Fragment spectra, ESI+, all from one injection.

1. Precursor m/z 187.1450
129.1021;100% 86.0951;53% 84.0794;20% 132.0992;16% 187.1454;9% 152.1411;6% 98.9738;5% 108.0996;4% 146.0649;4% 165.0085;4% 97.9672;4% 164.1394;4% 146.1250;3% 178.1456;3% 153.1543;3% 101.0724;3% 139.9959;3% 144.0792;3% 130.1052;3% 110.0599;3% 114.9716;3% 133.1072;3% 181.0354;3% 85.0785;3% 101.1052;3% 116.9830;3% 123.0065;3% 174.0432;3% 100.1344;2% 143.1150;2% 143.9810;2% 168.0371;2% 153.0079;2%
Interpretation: Ion C9H19N2O2+, likely [M+H]+ of C9H18N2O2; structure open. This scan alone may not settle the call. Eluted at 132 s.
Peak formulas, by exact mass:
86.0951: C5H12N+ (loss of C4H7NO2)
129.1021: C6H13N2O+ (loss of C3H6O)
187.1454: C9H19N2O2+ precursor

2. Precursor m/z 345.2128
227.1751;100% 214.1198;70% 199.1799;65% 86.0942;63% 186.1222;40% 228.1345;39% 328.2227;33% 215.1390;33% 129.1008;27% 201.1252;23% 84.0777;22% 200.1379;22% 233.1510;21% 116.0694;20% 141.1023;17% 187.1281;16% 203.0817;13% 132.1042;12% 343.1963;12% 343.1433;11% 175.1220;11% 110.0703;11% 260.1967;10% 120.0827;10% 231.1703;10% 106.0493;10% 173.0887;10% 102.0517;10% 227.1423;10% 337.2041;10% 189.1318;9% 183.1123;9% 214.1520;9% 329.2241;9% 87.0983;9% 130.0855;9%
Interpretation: Ion C15H29N4O5+, likely [M+H]+ of C15H28N4O5; structure open. This scan alone may not settle the call. Eluted at 134 s.
Peak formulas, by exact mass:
106.0493: C3H8NO3+
110.0703: C5H8N3+
116.0694: C5H10NO2+
129.1008: C6H13N2O+
130.0855: C6H12NO2+
141.1023: C7H13N2O+
175.1220: C11H15N2+ (loss of C4H14N2O5)
183.1123: C9H15N2O2+ (loss of C6H14N2O3)
186.1222: C8H16N3O2+ (loss of C7H13NO3)
199.1799: C11H23N2O+ (loss of C4H6N2O4)
200.1379: C9H18N3O2+ (loss of C6H11NO3)
201.1252: C12H15N3+•
215.1390: C10H19N2O3+ (loss of C5H10N2O2)
227.1751: C12H23N2O2+ (loss of C3H6N2O3)
231.1703: C11H23N2O3+ (loss of C4H6N2O2)
233.1510: C13H19N3O+•
260.1967: C12H26N3O3+ (loss of C3H3NO2)
Candidates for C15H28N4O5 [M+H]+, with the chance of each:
Ile-Asn-Val, CCC(C)C(N)C(=O)NC(CC(N)=O)C(=O)NC(C(=O)O)C(C)C 0.13
Leu-Asn-Val, CC(C)CC(N)C(=O)NC(CC(N)=O)C(=O)NC(C(=O)O)C(C)C 0.08
other 0.79

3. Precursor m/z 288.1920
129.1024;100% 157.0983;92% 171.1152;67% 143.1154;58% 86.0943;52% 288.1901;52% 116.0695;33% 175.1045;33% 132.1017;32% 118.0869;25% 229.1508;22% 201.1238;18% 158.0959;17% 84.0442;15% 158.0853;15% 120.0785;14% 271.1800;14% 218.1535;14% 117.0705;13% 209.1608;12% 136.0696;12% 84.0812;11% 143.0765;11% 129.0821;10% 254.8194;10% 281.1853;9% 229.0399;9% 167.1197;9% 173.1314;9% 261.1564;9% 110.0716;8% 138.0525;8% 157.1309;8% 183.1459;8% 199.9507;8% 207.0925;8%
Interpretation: Ion formula C13H26N3O4+; adduct and structure open. This scan alone may not settle the call. Eluted at 136 s.

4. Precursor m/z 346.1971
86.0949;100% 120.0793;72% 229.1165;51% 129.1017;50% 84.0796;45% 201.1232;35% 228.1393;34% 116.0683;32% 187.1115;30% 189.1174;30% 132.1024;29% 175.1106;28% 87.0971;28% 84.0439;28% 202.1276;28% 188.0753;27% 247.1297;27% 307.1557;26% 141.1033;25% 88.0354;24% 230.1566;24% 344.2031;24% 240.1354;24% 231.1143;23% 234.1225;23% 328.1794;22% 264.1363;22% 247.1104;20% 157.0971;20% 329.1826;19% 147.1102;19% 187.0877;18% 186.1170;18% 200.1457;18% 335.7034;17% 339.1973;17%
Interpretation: Ion formula C15H28N3O6+; adduct and structure open. This scan alone may not settle the call. Eluted at 144 s.

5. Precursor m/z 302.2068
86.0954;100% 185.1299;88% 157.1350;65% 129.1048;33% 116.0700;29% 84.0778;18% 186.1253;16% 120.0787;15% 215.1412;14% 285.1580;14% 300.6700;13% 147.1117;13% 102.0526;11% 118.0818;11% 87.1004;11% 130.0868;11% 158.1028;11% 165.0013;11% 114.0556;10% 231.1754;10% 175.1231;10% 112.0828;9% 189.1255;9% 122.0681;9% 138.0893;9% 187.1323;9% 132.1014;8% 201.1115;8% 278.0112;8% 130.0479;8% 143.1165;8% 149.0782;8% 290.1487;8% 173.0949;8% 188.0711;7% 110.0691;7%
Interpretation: Ion formula C14H28N3O4+; adduct and structure open. This scan alone may not settle the call. Eluted at 135 s.

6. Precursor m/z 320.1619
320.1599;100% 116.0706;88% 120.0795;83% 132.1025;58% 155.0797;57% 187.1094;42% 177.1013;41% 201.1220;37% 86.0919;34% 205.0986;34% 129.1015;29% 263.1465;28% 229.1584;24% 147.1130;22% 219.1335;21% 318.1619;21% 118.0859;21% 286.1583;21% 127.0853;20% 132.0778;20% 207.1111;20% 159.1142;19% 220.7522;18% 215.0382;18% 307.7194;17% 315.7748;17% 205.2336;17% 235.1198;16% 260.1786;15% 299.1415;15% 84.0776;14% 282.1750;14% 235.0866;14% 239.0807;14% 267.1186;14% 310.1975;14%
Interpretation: Ion formula C16H22N3O4+; adduct and structure open. This scan alone may not settle the call. Eluted at 143 s.

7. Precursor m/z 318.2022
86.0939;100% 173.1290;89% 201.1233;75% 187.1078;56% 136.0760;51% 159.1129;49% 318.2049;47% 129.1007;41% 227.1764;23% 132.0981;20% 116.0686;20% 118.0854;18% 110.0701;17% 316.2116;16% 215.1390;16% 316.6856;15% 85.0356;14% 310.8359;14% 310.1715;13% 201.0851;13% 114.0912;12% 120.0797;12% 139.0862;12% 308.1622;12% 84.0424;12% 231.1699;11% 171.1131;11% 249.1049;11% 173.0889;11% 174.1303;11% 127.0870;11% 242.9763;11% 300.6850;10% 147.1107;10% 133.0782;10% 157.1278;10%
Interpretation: Ion formula C14H28N3O5+; adduct and structure open. This scan alone may not settle the call. Eluted at 139 s.

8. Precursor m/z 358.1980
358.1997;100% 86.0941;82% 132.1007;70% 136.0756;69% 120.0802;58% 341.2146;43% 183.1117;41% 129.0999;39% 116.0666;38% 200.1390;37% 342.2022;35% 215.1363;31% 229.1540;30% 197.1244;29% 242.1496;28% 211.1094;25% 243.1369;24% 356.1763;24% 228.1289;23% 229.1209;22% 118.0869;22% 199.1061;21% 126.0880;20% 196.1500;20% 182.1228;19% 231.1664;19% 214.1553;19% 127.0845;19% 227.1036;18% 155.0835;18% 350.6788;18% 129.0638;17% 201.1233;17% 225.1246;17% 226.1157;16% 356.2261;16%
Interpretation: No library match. No formula scored well. Mass differences fit C5H7NO3 to 229.1540. Small ions: 136.0756 C8H10NO+, 120.0802 C8H10N+. Commonly read as 136.0756 (tyrosine immonium), 120.0802 (phenylalanine immonium), though other structures fit. Eluted at 134 s.

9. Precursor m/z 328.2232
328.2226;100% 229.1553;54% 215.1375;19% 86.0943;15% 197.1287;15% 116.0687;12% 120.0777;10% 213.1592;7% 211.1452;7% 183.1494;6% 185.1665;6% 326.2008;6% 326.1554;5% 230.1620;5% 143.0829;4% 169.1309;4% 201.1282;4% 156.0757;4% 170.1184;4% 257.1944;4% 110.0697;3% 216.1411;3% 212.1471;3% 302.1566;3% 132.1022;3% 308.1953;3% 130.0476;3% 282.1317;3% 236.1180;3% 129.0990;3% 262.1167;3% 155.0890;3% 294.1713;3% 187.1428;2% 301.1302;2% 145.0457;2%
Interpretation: Ion formula C16H30N3O4+; adduct and structure open. This scan alone may not settle the call. Eluted at 141 s.

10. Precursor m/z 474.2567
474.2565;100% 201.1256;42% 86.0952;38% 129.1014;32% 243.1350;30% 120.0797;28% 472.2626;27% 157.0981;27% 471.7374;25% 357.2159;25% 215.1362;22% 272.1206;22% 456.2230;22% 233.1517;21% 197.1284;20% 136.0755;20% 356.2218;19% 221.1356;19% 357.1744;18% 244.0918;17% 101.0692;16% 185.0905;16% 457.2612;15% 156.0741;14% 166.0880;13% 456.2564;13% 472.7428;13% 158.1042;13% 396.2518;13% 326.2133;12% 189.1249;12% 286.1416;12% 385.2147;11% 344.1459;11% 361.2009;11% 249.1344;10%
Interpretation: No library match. No formula scored well. Small ions: 136.0755 C8H10NO+, 120.0797 C8H10N+. Commonly read as 136.0755 (tyrosine immonium), 120.0797 (phenylalanine immonium), though other structures fit. Eluted at 143 s.

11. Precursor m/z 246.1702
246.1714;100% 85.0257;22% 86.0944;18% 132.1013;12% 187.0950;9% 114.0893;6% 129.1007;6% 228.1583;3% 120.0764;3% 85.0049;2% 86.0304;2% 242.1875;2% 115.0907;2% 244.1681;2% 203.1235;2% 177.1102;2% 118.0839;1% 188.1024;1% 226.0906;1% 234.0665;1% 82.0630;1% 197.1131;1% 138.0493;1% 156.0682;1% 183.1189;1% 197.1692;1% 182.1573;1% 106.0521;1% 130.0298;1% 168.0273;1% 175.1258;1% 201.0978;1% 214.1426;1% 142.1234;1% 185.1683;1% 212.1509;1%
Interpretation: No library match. No formula scored well. Mass differences fit H2O to 228.1583, C3H9N to 187.0950. Small ions: 132.1013 C6H14NO2+. Eluted at 134 s.

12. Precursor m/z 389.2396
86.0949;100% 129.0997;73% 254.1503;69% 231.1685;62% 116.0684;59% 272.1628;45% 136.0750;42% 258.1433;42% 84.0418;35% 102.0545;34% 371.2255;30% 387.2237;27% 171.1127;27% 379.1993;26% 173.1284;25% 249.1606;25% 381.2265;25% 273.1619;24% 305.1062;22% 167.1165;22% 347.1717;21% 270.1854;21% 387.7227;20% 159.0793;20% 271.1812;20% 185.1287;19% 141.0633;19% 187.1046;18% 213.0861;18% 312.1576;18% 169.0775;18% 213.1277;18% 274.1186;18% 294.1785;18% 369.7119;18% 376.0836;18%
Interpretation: Ion formula C17H33N4O6+; adduct and structure open. This scan alone may not settle the call. Eluted at 141 s.

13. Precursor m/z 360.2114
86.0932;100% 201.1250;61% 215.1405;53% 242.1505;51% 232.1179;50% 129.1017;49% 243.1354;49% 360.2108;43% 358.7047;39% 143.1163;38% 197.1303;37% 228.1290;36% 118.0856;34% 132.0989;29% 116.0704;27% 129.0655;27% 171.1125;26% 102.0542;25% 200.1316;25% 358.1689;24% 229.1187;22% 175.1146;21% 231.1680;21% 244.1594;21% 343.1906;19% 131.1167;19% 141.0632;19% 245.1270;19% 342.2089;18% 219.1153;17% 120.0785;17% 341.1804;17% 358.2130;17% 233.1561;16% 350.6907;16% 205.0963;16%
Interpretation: Tentative composition C16H30N3O6+. This scan alone may not settle the call. Eluted at 140 s.

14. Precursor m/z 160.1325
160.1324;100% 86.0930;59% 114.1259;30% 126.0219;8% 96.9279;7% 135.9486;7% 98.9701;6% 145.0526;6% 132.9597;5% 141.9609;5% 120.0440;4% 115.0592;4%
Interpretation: Ion formula C8H18NO2+; adduct and structure open. This scan alone may not settle the call. Eluted at 139 s.

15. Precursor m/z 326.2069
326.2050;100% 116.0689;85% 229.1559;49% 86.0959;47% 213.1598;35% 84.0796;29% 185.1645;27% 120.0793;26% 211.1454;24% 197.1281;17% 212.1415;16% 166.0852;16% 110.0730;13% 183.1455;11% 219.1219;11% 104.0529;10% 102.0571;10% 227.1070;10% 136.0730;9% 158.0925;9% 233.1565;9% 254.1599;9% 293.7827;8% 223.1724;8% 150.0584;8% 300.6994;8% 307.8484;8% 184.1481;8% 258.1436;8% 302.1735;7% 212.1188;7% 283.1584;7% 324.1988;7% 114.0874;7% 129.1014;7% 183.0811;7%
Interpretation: Ion C16H28N3O4+, likely [M+H]+ of C16H27N3O4; structure open. This scan alone may not settle the call. Eluted at 133 s.
Peak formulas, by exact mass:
84.0796: C5H10N+
86.0959: C5H12N+
129.1014: C6H13N2O+ (loss of C10H15NO3)
158.0925: C6H12N3O2+ (loss of C10H16O2)
166.0852: C9H12NO2+ (loss of C7H16N2O2)
185.1645: C10H21N2O+ (loss of C6H7NO3)
197.1281: C10H17N2O2+ (loss of C6H11NO2)
213.1598: C11H21N2O2+ (loss of C5H7NO2)
229.1559: C14H19N3+•
258.1436: C11H20N3O4+ (loss of C5H8)
326.2050: C16H28N3O4+ precursor
Candidates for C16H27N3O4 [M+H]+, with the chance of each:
Pro-Pro-Ile, CCC(C)C(NC(=O)C1CCCN1C(=O)C1CCCN1)C(=O)O 0.07
Pro-Ile-Pro, CCC(C)C(NC(=O)C1CCCN1)C(=O)N1CCCC1C(=O)O 0.03
other 0.90

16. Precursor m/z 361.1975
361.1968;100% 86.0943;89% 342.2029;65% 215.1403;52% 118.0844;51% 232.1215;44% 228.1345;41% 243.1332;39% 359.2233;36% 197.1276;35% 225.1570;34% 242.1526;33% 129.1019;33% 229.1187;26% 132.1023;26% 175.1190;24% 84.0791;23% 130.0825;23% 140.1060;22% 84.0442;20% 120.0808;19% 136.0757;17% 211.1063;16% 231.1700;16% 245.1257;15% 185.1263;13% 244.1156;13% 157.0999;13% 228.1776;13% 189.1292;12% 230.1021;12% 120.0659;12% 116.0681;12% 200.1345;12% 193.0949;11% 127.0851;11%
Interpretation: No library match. No formula scored well. Small ions: 157.0999 C12H13+, 136.0757 C8H10NO+, 129.1019 C6H13N2O+, 120.0808 C8H10N+, 84.0442 C4H6NO+. Commonly read as 136.0757 (tyrosine immonium), 120.0808 (phenylalanine immonium), 84.0442 (glutamate or glutamine fragment), though other structures fit. Eluted at 138 s.

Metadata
Species: Mus musculus
MS platform: maXis
Study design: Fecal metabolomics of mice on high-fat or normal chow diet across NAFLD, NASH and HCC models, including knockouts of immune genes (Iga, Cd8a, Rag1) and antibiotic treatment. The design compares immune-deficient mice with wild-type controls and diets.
Genotype: Iga knockout
Method: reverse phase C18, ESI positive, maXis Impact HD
Treatment: high-fat diet
Health: NASH, obesity, no IgA
Extract: ethanol-water (9:1)
Strain: C57Bl/6
Time: 6 months
Material: feces
Antibiotics: none
Study: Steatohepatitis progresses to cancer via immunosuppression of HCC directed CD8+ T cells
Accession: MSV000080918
